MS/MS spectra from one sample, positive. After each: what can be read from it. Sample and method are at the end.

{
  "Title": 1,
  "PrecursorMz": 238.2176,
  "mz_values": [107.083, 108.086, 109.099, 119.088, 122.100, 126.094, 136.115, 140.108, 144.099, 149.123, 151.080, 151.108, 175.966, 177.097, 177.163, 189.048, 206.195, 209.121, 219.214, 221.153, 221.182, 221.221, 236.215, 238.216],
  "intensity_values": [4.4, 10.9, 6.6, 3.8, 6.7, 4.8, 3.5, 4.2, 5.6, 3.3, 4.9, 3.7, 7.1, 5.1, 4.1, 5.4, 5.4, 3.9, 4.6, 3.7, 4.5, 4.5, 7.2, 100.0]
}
Tentative composition C15H28NO+. A better scan would help confirm this. Retention 407 s.

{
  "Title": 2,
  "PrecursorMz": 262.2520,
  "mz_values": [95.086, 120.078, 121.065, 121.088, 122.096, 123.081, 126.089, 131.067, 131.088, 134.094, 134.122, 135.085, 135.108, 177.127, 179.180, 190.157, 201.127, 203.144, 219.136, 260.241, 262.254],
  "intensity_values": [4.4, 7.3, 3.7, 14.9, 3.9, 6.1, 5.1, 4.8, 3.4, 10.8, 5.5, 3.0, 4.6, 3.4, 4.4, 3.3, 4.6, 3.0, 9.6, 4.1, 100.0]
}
Tentative composition C18H32N+. A better scan would help confirm this. Retention 411 s.

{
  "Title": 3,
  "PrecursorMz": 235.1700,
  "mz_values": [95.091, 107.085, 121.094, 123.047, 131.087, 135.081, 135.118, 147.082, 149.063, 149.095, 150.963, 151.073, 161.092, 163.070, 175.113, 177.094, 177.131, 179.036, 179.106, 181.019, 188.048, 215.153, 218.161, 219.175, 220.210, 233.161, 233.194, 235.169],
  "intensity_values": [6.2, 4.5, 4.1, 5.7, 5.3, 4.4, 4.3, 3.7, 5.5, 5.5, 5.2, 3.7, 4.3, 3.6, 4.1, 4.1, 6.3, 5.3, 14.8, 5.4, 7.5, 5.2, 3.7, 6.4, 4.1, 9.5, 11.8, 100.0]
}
Ion C15H23O2+, likely [M+H]+ of C15H22O2; structure open. Retention 420 s.

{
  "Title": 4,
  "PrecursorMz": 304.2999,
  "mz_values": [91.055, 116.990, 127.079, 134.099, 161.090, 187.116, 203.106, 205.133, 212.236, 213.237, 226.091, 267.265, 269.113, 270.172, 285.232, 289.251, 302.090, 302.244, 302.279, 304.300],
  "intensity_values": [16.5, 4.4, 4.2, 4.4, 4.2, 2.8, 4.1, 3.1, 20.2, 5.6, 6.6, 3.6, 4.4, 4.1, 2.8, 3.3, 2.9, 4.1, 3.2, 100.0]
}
[M]+ of C21H38N; a weak lead is Benzododecinium, CCCCCCCCCCCC[N+](C)(C)Cc1ccccc1 or something close to it. Retention 440 s.

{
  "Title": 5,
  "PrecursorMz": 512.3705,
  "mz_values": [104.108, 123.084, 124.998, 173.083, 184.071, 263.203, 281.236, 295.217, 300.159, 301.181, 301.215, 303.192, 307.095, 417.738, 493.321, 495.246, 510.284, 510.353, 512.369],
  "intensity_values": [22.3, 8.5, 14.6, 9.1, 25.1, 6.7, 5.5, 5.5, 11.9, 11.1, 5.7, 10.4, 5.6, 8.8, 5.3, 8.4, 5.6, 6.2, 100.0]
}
Ion C25H55NO7P+, likely [M+H]+ of C25H54NO7P; structure open. Retention 446 s.

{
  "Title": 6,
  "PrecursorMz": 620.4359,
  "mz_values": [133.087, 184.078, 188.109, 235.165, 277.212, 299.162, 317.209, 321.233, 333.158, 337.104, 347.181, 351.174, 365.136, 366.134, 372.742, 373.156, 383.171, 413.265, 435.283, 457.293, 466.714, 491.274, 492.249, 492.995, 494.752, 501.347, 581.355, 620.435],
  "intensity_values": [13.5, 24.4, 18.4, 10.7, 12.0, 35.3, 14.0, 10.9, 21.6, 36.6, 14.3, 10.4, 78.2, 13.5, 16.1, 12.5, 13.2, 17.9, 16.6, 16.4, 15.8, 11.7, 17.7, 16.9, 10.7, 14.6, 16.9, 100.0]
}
Tentative composition C32H62NO10+. A better scan would help confirm this. Retention 451 s.

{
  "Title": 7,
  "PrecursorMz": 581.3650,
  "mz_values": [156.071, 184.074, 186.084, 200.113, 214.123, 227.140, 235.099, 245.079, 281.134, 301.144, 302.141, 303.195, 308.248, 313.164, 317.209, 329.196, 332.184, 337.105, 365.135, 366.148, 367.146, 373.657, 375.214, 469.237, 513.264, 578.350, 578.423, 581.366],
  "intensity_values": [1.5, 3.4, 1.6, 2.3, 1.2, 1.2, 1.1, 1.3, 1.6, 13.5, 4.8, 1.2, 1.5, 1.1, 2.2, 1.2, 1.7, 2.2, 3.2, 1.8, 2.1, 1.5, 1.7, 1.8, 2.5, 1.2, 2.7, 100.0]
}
Ion formula C30H54NaO9+; adduct and structure open. This ion alone may not settle the call. Retention 460 s.

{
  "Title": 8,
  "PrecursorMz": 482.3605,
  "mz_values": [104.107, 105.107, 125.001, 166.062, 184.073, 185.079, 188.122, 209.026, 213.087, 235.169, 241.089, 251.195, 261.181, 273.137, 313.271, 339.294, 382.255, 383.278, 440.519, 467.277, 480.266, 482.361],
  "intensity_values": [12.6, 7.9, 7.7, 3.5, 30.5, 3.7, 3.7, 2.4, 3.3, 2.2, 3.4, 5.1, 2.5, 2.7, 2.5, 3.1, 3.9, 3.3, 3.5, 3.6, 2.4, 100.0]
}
Probably LPC O-16:0, C24H52NO6P, as [M+H]+. A better scan would help confirm this. Retention 466 s.
Peaks: 104.107 = C5H14NO+; 125.001 = C2H6O4P+; 166.062 = C5H13NO3P+; 184.073 = C5H15NO4P+; 235.169 = C15H23O2+; 482.361 = C24H53NO6P+ precursor

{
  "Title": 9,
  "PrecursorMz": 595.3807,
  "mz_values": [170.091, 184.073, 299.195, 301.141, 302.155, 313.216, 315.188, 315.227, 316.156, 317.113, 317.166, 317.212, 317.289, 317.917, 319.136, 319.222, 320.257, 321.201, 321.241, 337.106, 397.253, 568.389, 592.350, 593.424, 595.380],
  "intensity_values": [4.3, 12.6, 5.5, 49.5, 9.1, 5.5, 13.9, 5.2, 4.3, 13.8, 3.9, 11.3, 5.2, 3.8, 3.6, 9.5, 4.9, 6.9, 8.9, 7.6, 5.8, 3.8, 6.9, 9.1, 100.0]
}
Tentatively CCCCCCCCCc1ccc(OCCOCCOCCOCCOCCOCCOCCOCCO)cc1 (C31H56O9, [M+Na]+). This ion alone may not settle the call. Retention 476 s.
Peaks: 317.212 = C20H29O3+; 595.380 = C31H56NaO9+ precursor

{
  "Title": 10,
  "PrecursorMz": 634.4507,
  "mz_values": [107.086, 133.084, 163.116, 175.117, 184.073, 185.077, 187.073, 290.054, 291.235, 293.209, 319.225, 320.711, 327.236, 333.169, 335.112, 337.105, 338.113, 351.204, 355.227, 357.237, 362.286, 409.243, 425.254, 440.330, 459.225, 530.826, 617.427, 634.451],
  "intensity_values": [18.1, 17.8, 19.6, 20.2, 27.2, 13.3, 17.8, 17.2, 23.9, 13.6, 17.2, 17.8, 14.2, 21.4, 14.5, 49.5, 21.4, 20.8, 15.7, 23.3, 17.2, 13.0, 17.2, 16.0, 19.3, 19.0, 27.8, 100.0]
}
Losses from the precursor: NH3 to 617.427. Low-mass fragments fit 107.086 C8H11+. Retention 479 s.

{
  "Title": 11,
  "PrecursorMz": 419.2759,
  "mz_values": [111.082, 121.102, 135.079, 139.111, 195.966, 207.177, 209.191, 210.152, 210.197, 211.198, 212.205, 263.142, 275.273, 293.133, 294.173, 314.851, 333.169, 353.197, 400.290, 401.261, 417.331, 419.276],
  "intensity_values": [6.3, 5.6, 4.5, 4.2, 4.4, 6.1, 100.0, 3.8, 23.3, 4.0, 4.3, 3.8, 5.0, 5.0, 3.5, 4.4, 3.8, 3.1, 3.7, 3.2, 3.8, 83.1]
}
Low-mass fragments fit 121.102 C9H13+, 111.082 C7H11O+. Retention 480 s.

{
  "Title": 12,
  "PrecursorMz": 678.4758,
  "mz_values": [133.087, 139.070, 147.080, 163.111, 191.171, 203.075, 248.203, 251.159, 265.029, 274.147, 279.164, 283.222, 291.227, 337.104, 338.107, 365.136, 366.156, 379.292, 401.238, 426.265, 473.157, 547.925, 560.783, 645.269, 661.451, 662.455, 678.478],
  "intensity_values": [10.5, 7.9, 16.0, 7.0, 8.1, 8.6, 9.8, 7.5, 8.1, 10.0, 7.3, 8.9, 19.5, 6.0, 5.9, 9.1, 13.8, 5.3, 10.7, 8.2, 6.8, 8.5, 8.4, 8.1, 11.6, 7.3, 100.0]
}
Tentative composition C35H68NO11+. A better scan would help confirm this. Retention 480 s.

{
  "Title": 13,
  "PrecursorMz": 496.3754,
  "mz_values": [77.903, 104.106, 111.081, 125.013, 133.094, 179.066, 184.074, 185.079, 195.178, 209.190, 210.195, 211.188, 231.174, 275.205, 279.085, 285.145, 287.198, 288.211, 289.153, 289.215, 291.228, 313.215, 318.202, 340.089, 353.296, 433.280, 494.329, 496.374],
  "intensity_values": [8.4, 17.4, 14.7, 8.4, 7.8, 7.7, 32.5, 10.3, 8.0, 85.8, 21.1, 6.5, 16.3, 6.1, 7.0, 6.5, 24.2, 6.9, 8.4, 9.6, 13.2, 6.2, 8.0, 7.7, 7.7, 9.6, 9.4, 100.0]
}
Tentative composition C25H55NO6P+. Retention 484 s.
Peaks: 104.106 = C5H14NO+; 111.081 = C7H11O+; 184.074 = C5H15NO4P+; 209.190 = C14H25O+; 231.174 = C16H23O+; 285.145 = C11H26O6P+; 313.215 = C14H34O5P+; 496.374 = C25H55NO6P+ precursor

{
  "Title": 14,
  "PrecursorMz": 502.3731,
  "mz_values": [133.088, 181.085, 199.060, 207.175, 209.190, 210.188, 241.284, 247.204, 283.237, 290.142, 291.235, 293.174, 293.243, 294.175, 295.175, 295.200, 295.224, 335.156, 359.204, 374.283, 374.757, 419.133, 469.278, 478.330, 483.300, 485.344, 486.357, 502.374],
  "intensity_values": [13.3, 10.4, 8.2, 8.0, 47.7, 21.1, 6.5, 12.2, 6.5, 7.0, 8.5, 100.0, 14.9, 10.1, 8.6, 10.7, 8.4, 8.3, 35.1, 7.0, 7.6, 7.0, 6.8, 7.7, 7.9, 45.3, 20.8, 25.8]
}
Tentative composition C27H52NO7+. Retention 486 s.

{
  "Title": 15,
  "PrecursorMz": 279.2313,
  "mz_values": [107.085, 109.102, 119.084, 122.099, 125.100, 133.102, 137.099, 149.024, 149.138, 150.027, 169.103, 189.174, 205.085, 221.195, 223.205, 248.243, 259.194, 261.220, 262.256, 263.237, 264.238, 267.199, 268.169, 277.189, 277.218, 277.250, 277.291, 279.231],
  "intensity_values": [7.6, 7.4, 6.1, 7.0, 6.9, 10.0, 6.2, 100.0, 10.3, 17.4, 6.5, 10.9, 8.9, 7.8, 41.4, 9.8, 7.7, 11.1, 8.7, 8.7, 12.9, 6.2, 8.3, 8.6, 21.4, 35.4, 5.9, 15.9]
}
Tentative composition C18H31O2+. Some main peaks are unassigned, so the spectrum may be mixed. Retention 492 s.

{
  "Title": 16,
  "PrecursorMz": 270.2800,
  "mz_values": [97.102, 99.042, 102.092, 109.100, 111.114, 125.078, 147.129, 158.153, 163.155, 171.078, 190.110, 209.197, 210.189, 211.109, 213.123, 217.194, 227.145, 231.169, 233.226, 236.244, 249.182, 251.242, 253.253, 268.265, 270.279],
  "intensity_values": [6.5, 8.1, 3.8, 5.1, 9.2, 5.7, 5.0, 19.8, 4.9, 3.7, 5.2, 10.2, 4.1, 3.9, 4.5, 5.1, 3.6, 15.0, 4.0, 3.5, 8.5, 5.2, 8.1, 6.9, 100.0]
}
Ion formula C17H36NO+; adduct and structure open. A better scan would help confirm this. Retention 494 s.

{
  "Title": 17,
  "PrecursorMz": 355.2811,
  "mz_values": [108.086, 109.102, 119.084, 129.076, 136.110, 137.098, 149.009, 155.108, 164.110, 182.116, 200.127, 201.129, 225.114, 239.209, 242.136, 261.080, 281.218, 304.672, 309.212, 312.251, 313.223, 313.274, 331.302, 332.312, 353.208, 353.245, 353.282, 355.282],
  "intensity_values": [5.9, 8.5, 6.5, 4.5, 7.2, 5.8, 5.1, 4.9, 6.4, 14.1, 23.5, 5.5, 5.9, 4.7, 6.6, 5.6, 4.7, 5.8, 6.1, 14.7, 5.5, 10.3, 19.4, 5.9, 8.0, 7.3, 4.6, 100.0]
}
Low-mass fragments fit 137.098 C9H13O+, 109.102 C8H13+. Retention 508 s.

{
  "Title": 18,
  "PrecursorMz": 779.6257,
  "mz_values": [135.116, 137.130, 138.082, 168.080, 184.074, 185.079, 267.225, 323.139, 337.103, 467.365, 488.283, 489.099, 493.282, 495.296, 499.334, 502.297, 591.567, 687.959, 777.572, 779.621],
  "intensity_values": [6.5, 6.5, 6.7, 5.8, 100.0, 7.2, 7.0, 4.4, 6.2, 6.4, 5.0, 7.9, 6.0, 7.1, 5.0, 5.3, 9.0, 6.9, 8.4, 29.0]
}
Tentative composition C42H88N2O8P+. Retention 534 s.
Peaks: 135.116 = C10H15+; 168.080 = C12H10N+; 184.074 = C5H15NO4P+; 467.365 = C23H52N2O5P+; 779.621 = C42H88N2O8P+ precursor

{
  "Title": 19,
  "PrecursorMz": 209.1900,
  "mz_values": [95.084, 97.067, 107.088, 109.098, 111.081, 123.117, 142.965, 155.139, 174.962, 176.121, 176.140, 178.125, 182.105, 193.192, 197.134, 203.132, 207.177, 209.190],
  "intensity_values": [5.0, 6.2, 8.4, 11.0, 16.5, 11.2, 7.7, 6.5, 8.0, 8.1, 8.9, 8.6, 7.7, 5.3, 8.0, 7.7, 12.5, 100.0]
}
Tentative composition C14H25O+. Retention 535 s.

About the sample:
Organism: Tunicata
Acquired on: Bruker Maxis qTOF
Preparation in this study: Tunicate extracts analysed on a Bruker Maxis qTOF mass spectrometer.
Sample: setting: South Africa marine collection; material: tunicate extract; method: Bruker Maxis qTOF
Title: South African Tunicate Collection
Repository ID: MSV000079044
